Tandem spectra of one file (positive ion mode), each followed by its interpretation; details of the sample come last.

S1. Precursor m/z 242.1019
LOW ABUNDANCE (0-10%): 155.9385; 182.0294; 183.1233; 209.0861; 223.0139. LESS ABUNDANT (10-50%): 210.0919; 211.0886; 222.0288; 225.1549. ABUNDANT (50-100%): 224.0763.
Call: Best ion formula, uncertain: C11H16NO5+. This scan alone may not settle the call. Much of the strong signal is not assigned to this ion. RT 392 s.

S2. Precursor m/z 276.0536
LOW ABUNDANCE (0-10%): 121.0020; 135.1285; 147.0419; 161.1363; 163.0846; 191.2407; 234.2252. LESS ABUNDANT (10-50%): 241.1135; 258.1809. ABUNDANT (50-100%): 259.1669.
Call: Best ion formula, uncertain: C13H16ClKNO+. This ion alone may not settle the call. Much of the strong signal is not assigned to this ion. RT 395 s.

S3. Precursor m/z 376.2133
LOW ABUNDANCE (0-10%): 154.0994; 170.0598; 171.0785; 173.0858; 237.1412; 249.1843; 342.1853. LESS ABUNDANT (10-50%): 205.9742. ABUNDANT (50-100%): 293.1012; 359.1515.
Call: Best ion formula, uncertain: C21H31ClN3O+. This scan alone may not settle the call. Much of the strong signal is not assigned to this ion. RT 407 s.

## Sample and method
Organism: Mus musculus
Mass spectrometer: LTQ Orbitrap Velos
Preparation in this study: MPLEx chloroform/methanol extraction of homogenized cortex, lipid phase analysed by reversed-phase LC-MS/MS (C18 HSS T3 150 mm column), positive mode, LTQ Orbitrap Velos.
Time: 2 days
Material: brain cortex
Strain: C57BL/6J
Method: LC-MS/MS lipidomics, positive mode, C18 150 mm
Extract: MPLEx chloroform/methanol, lipid phase
Treatment: West Nile virus E218A mutant
Project: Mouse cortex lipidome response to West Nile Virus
Keywords: omics, lipidomics, WNV
